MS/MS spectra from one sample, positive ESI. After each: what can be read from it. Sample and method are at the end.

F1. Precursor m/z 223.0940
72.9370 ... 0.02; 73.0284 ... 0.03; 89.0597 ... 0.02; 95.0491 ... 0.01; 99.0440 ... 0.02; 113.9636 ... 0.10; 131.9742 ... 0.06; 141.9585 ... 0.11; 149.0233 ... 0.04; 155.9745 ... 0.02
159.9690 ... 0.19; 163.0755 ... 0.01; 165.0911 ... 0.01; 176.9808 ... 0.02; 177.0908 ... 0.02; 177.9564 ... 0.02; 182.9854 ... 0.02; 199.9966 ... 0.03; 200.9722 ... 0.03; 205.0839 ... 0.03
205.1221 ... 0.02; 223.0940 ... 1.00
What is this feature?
Best ion formula, uncertain: C10H16NaO4+. This ion alone may not settle the call. Eluted at 1.4 min.

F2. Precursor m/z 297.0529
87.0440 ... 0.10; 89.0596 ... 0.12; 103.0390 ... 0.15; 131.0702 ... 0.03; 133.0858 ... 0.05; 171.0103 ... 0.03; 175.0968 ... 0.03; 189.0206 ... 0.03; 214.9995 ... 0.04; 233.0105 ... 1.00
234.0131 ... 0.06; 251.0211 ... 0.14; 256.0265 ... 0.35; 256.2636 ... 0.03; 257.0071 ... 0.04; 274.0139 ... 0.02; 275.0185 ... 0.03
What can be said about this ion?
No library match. Formula: undetermined. By mass alone: 103.0390 C4H7O3+, 89.0596 C4H9O2+, 87.0440 C4H7O2+. Eluted at 1.4 min.

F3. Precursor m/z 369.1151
72.0809 ... 0.03; 73.0284 ... 0.03 C3H5O2+; 81.0700 ... 0.05 C6H9+; 85.0282 ... 0.04 C4H5O2+; 87.0440 ... 0.05 C4H7O2+; 89.0596 ... 0.04 C4H9O2+; 100.0755 ... 0.03; 101.0600 ... 0.03 C5H9O2+; 109.0645 ... 0.03 C7H9O+; 113.0598 ... 0.03 C6H9O2+
137.0597 ... 0.05 C8H9O2+; 145.0856 ... 0.03 C7H13O3+; 151.0392 ... 0.03 C8H7O3+; 165.0906 ... 0.03 C10H13O2+; 167.0695 ... 0.08 C9H11O3+; 185.0808 ... 0.03 C9H13O4+; 203.0500 ... 0.04; 221.0600 ... 0.25; 235.0485 ... 0.03; 299.0594 ... 0.04
351.1430 ... 0.04; 369.1143 ... 1.00 C15H22NaO9+ precursor
Identity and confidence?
Best ion formula, uncertain: C15H22NaO9+. This scan alone may not settle the call. Eluted at 1.4 min.
Candidates for C15H22O9 [M+Na]+, with the chance of each: aucubin, OCC1=CC(O)C2C=COC(OC3OC(CO)C(O)C(O)C3O)C12, p=8%; OCC1OC(OC2OC=CC3CC4OC4(CO)C32)C(O)C(O)C1O, p=3%; not listed, p=89%

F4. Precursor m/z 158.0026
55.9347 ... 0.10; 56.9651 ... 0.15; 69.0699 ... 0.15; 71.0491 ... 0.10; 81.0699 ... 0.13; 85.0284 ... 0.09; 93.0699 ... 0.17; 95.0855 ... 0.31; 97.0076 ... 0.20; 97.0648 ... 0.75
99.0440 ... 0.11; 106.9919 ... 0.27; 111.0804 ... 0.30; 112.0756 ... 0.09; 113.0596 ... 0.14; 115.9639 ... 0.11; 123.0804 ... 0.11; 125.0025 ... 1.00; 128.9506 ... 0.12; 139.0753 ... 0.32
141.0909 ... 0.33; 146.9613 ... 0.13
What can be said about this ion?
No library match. Formula: undetermined. By mass alone: 85.0284 C4H5O2+. Eluted at 1.4 min.

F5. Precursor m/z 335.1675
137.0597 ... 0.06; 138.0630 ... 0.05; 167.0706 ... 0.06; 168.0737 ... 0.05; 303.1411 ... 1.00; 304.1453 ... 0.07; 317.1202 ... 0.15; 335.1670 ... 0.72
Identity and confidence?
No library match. Formula candidates: C13H28NaO8+ 0.27; C19H27O3S+ 0.14. Precursor loses CH4O to 303.1411. By mass alone: 167.0706 C9H11O3+, 137.0597 C8H9O2+. Eluted at 1.5 min.

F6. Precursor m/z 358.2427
58.0653 ... 0.06; 70.0651 ... 0.06; 72.0809 ... 0.06; 86.0964 ... 0.03; 87.0440 ... 1.00 C4H7O2+; 89.0597 ... 0.32 C4H9O2+; 101.0597 ... 0.03; 103.0389 ... 0.36 C4H7O3+; 131.0705 ... 0.12 C6H11O3+; 133.0861 ... 0.23 C6H13O3+
137.0599 ... 0.05 C8H9O2+; 147.0649 ... 0.09 C6H11O4+; 175.0965 ... 0.39 C8H15O4+; 177.1114 ... 0.06 C8H17O4+; 185.0806 ... 0.08 C9H13O4+; 199.0278 ... 0.07; 217.0384 ... 0.35; 235.0490 ... 0.19; 263.1488 ... 0.21 C12H23O6+; 313.1857 ... 0.03
341.1794 ... 0.12; 358.2459 ... 0.09 C15H36NO8+ precursor
Which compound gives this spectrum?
Best ion formula, uncertain: C15H36NO8+. This scan alone may not settle the call. Eluted at 1.4 min.

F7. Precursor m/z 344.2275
87.0440 ... 1.00 C4H7O2+; 89.0596 ... 0.23 C4H9O2+ (piece *CCOCCO); 105.0335 ... 0.23 C7H5O+; 123.0439 ... 0.13 C7H7O2+; 131.0702 ... 0.08 C6H11O3+; 133.0859 ... 0.14 C6H13O3+ (piece *CCOCCOCCO); 163.0753 ... 0.33 C10H11O2+; 164.0788 ... 0.11; 165.0548 ... 0.09 C9H9O3+; 175.0964 ... 0.44 C8H15O4+
181.0492 ... 0.11; 182.0528 ... 0.11; 193.0495 ... 0.22; 211.0752 ... 0.13; 263.1489 ... 0.25 C12H23O6+; 283.1115 ... 0.12; 283.1754 ... 0.08 C12H27O7+ (piece *OCCOCCOCCOCCOCCOCCO); 285.1108 ... 0.05; 301.1229 ... 0.09; 313.1061 ... 0.08
326.2196 ... 0.07; 344.2310 ... 0.08 C14H34NO8+ precursor
Identity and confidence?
[M+NH4]+ of C14H30O8, probably heptaethylene glycol, OCCOCCOCCOCCOCCOCCOCCO. Eluted at 1.4 min.
Candidates for C14H30O8 [M+NH4]+, with the chance of each: heptaethylene glycol, OCCOCCOCCOCCOCCOCCOCCO, p=77%; not listed, p=23%

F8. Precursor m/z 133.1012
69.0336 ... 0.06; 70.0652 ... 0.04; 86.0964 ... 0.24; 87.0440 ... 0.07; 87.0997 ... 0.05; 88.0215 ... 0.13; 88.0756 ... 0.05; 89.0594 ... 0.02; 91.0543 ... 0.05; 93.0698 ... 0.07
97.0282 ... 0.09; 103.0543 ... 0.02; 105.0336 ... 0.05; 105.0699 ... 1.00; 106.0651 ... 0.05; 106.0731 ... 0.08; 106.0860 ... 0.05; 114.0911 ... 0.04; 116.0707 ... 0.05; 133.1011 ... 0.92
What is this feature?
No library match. Formula: undetermined. Precursor loses C2H4 to 105.0699. By mass alone: 105.0699 C8H9+, 93.0698 C7H9+, 91.0543 C7H7+. Eluted at 1.5 min.

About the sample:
Source given for the study: built environment
Acquired on: Q Exactive
Study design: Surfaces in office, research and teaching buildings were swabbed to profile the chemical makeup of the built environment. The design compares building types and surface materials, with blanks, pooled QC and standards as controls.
Run details: material: wood surface swab; setting: teaching building; extract: 50% ethanol; surface location: Female Statue; method: C18 positive ESI Q Exactive Plus
Project: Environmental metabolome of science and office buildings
Keywords: built environment
Repository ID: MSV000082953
